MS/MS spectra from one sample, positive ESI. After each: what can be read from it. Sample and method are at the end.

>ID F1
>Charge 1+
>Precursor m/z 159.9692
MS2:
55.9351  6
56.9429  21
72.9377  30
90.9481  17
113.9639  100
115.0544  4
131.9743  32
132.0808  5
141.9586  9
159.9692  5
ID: Likely inorganic or metal-containing ion. It comes off at 0.7 min.

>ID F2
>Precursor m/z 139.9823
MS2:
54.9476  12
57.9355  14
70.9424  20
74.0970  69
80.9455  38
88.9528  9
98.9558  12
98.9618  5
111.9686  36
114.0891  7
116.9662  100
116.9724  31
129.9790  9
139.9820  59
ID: Likely inorganic or metal-containing ion. It comes off at 0.7 min.

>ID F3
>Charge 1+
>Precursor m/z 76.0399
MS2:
58.0295  34 (C2H4NO+ (H2O lost))
58.0658  10
76.0399  100 (C2H6NO2+ (precursor))
ID: Ion formula probably C2H6NO2+. It comes off at 0.7 min.
Chance of each structure for C2H5NO2 [M+H]+: 18% Glycine, NCC(=O)O; 10% 2-hydroxyacetamide, NC(=O)CO; 5% 2-aminooxiran-2-ol, NC1(O)CO1; 4% 3-aminooxiran-2-ol, NC1OC1O; 4% Acetohydroxamic acid, CC(=O)NO; 59% something else

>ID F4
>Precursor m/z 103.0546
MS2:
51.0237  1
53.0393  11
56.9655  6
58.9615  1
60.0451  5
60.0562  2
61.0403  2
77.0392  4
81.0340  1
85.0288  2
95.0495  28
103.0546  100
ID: Composition C8H7+; not identified further. A better scan would help confirm this. It comes off at 0.7 min.

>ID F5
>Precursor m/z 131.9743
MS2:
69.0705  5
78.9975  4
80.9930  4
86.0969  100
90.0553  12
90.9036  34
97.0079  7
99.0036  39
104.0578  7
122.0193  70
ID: Unassigned. It comes off at 0.7 min.

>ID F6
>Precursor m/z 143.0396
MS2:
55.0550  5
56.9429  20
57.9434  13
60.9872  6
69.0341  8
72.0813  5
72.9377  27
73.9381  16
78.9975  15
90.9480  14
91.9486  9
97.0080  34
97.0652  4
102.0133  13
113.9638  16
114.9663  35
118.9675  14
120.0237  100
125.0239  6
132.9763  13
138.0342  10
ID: Low-mass fragments fit 69.0341 C4H5O+. It comes off at 0.7 min.

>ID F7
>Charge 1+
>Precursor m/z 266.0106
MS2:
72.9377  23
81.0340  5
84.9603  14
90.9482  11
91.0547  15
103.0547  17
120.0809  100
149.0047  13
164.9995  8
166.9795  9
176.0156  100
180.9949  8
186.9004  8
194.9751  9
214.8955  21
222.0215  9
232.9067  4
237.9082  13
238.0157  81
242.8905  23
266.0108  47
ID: Reads as iron adduct ion (FeC10H12NO4+). A better scan would help confirm this. It comes off at 0.7 min.

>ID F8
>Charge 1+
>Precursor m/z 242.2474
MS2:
55.0550  2 (C4H7+)
55.9350  7
57.0706  11 (C4H9+)
60.0451  9 (C2H6NO+)
67.0548  2 (C5H7+)
69.0705  4 (C5H9+)
70.9732  3
71.0497  3 (C4H7O+)
71.0860  6 (C5H11+)
72.9376  8
74.0606  23 (C3H8NO+)
81.0703  4 (C6H9+)
90.9480  5
95.0861  5 (C7H11+)
109.1012  3 (C8H13+)
113.9637  6
175.0229  2
183.1743  4 (C12H23O+ (C3H9N lost))
198.0397  4
200.2370  4 (C13H30N+ (C2H2O lost))
208.8830  8
214.2163  43 (C13H28NO+ (C2H4 lost))
231.8985  6
236.8785  5
242.2475  100 (C15H32NO+ (precursor))
ID: C15H32NO+; most likely C15H31NO as [M+H]+. No structure assigned. It comes off at 0.7 min.

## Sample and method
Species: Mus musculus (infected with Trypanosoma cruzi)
MS platform: Q Exactive
Material: blood plasma
Extract: methanol (100%)
Health: chronic Chagas disease
Method: polar C18, positive mode, Q Exactive
Latitude and longitude as deposited: 35.19 N, 97.44 W
Treatment: carnitine
Data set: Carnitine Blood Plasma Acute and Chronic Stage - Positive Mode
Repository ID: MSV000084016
